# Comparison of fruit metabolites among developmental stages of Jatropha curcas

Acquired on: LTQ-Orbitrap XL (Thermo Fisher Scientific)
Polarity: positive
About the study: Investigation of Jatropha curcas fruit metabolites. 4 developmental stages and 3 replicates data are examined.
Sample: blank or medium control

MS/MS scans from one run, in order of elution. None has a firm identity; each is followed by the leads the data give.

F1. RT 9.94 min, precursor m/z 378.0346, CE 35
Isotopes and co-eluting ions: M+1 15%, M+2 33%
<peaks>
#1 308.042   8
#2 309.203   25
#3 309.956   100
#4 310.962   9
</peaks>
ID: Reads as inorganic or metal-containing ion. A better scan would help confirm this.

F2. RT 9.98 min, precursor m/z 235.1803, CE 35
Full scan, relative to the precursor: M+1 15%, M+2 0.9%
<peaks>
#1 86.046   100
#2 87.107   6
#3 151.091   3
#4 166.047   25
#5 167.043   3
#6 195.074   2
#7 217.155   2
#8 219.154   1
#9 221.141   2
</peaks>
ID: Ion formula probably C14H23N2O+.

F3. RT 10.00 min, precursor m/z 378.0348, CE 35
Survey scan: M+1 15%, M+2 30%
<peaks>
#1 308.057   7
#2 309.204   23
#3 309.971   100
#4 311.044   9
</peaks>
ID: Reads as inorganic or metal-containing ion. A better scan would help confirm this.

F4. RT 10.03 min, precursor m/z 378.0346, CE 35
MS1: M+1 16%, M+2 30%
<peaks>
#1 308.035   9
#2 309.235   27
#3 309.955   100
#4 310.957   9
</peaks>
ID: Reads as inorganic or metal-containing ion. A better scan would help confirm this.

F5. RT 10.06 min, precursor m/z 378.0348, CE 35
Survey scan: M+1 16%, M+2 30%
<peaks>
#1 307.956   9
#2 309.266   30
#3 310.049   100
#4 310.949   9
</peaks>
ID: Reads as inorganic or metal-containing ion. A better scan would help confirm this.

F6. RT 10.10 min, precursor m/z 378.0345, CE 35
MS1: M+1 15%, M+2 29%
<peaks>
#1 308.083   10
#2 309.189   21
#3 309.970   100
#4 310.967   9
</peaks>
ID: Reads as inorganic or metal-containing ion. A better scan would help confirm this.

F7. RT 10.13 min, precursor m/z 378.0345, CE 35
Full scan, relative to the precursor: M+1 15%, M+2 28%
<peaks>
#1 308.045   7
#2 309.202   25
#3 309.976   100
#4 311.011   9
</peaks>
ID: Reads as inorganic or metal-containing ion. A better scan would help confirm this.

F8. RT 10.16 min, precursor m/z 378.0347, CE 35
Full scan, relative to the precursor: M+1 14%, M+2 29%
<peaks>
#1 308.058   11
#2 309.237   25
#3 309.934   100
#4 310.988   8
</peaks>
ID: Reads as inorganic or metal-containing ion. A better scan would help confirm this.

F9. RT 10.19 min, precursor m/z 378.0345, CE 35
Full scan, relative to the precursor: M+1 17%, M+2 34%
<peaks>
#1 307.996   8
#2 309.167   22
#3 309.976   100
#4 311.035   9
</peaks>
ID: Reads as inorganic or metal-containing ion. A better scan would help confirm this.

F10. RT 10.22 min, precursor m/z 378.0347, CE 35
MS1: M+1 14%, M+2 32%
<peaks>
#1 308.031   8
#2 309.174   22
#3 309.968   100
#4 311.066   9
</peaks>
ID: Reads as inorganic or metal-containing ion. A better scan would help confirm this.

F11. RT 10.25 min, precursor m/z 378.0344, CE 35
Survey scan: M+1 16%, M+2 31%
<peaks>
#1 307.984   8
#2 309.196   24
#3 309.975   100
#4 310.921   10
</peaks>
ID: Reads as inorganic or metal-containing ion.

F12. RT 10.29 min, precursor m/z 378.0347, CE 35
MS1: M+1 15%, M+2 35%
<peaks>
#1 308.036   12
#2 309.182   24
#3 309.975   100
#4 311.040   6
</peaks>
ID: Reads as inorganic or metal-containing ion. A better scan would help confirm this.

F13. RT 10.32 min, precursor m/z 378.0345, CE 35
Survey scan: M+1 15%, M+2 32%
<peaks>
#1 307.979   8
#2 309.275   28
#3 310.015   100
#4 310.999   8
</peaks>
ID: Reads as inorganic or metal-containing ion. A better scan would help confirm this.

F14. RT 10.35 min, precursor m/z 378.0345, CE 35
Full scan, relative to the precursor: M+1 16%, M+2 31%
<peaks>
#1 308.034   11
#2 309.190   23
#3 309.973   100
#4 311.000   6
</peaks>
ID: Reads as inorganic or metal-containing ion.

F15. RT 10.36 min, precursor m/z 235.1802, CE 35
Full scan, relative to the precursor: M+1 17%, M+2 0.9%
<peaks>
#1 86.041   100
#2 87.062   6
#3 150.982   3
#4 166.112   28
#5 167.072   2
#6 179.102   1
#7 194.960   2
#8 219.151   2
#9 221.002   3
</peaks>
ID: Ion formula probably C14H23N2O+. Much of the strong signal is not assigned to this ion.

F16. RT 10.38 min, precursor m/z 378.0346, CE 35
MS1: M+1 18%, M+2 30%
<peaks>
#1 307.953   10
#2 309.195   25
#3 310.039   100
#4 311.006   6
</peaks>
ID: Reads as inorganic or metal-containing ion. A better scan would help confirm this.

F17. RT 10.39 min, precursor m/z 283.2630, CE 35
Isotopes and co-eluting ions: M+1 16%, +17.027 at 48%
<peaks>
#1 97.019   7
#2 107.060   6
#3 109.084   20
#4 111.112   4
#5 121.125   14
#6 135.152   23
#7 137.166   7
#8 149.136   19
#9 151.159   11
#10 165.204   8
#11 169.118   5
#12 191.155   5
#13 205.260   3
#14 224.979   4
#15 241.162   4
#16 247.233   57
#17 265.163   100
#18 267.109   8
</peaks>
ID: Ion formula probably C18H35O2+. A better scan would help confirm this. Much of the strong signal is not assigned to this ion.

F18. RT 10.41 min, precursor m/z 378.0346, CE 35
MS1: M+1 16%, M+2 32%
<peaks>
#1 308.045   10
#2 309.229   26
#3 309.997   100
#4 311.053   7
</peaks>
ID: Reads as inorganic or metal-containing ion. A better scan would help confirm this.

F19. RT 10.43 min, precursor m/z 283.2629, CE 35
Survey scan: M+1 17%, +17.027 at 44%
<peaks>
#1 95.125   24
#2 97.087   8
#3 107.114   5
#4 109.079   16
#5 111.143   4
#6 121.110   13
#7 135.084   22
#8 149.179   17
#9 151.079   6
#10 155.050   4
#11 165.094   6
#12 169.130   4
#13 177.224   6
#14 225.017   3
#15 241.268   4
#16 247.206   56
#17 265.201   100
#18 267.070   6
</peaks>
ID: Ion formula probably C18H35O2+. A better scan would help confirm this. Much of the strong signal is not assigned to this ion.

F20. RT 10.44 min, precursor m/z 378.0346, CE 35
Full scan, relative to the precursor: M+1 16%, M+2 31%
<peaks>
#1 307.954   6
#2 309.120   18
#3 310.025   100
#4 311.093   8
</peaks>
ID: Reads as inorganic or metal-containing ion. A better scan would help confirm this.

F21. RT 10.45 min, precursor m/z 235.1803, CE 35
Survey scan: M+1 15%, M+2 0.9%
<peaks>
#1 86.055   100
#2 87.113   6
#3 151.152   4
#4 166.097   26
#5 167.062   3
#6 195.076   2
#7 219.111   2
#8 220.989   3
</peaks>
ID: Ion formula probably C14H23N2O+. Much of the strong signal is not assigned to this ion.

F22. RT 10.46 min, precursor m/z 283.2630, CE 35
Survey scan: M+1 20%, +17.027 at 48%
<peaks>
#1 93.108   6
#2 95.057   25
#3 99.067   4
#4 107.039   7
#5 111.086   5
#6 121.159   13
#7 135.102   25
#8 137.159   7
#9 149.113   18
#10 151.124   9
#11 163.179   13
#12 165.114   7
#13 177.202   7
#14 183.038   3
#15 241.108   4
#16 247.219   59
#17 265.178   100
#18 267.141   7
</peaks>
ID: Ion formula probably C18H35O2+. A better scan would help confirm this. Much of the strong signal is not assigned to this ion.

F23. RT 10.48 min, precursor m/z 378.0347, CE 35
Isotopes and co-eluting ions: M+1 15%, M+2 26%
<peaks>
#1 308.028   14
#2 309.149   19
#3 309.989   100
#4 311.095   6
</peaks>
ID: Reads as inorganic or metal-containing ion. A better scan would help confirm this.

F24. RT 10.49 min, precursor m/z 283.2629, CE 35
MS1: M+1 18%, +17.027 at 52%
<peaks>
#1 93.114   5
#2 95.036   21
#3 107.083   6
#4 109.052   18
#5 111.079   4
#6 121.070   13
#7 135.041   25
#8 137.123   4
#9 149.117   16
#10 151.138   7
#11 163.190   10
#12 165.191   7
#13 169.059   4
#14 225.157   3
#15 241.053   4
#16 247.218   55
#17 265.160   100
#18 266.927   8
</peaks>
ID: Ion formula probably C18H35O2+. A better scan would help confirm this. Much of the strong signal is not assigned to this ion.

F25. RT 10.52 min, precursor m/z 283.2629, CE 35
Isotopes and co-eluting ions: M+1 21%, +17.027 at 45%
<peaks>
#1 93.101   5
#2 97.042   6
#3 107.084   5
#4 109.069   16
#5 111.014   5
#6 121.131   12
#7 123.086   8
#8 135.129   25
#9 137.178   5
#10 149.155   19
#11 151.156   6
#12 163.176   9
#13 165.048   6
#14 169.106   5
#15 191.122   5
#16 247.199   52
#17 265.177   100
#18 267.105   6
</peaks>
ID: Ion formula probably C18H35O2+. A better scan would help confirm this. Much of the strong signal is not assigned to this ion.
